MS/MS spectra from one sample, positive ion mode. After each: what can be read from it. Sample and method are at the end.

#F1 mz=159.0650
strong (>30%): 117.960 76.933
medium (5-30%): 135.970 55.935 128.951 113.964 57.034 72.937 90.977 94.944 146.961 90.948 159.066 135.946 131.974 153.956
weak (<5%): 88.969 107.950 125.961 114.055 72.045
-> C7H11O4+; most likely C7H10O4 as [M+H]+. No structure assigned. Much of the strong signal is not assigned to this ion. RT = 4.4 min

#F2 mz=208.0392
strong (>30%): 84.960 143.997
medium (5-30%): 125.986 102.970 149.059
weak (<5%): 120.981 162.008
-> Reads as calcium adduct ion (CaC7H10N3O2+). Confidence 0.80. RT = 4.5 min

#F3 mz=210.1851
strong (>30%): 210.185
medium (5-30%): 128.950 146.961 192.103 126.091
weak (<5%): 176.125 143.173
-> Likely inorganic or metal-containing ion. A better scan would help confirm this. Confidence 0.78. RT = 4.5 min

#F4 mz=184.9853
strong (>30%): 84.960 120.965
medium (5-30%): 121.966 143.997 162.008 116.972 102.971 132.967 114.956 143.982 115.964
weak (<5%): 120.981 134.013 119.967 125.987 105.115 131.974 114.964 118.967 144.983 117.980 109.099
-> Likely inorganic or metal-containing ion. Confidence 0.80. RT = 4.5 min

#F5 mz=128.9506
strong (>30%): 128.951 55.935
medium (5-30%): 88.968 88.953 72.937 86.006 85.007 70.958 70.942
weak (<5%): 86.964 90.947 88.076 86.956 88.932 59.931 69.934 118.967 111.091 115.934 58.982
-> Likely inorganic or metal-containing ion. Confidence 0.80. RT = 4.6 min

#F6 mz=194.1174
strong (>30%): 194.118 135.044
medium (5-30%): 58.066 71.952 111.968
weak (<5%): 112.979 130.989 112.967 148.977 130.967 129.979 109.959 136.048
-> C11H16NO2+; most likely C11H16NO2 as [M]+. No structure assigned. Confidence 0.81. RT = 4.6 min.
Structure candidates for C11H16NO2 [M]+, most likely first: 0.48 (4-carboxyphenyl)methyl-trimethylazanium, C[N+](C)(C)Cc1ccc(C(=O)O)cc1; 0.03 (3-carboxyphenyl)methyl-trimethylazanium, C[N+](C)(C)Cc1cccc(C(=O)O)c1; 0.49 none of these
Assigned peaks: 58.066 C3H8N+; 135.044 C8H7O2+ loss of C3H9N; 194.118 C11H16NO2+ precursor

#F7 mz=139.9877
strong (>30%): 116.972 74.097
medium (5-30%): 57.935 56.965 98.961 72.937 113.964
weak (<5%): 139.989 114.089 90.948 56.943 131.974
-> Likely inorganic or metal-containing ion. A better scan would help confirm this. Confidence 0.78. RT = 4.6 min

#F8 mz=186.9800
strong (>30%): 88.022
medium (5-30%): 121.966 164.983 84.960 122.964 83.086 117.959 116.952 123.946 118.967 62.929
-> Likely inorganic or metal-containing ion. A better scan would help confirm this. Confidence 0.73. RT = 4.6 min

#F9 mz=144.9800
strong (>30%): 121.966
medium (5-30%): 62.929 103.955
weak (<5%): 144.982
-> Likely inorganic or metal-containing ion. A better scan would help confirm this. Confidence 0.78. RT = 4.7 min

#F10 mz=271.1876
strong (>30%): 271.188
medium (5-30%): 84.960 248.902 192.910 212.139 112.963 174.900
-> Likely inorganic or metal-containing ion. Confidence 0.80. RT = 4.7 min

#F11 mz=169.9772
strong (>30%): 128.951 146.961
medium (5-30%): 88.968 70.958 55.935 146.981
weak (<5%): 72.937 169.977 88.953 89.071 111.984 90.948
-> Likely inorganic or metal-containing ion. Confidence 0.80. RT = 4.7 min

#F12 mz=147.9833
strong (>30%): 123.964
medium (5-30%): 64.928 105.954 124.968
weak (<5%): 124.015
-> Likely inorganic or metal-containing ion. Confidence 0.80. RT = 4.7 min

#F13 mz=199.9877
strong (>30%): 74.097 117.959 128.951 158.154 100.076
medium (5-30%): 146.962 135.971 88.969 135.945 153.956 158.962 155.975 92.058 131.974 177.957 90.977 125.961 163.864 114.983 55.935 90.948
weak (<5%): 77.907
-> Likely inorganic or metal-containing ion. Confidence 0.80. RT = 4.7 min

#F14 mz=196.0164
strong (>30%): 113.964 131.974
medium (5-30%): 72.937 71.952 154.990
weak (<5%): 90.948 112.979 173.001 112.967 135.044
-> Likely inorganic or metal-containing ion. Confidence 0.80. RT = 4.7 min

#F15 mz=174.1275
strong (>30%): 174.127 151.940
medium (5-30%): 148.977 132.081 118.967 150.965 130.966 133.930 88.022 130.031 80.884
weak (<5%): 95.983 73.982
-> Likely inorganic or metal-containing ion. Confidence 0.80. RT = 4.8 min

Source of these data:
MS platform: Q Exactive
Preparation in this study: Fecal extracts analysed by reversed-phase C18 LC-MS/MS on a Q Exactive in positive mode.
Run type: standard
Study: ONR Primary - Rat - fecal
Repository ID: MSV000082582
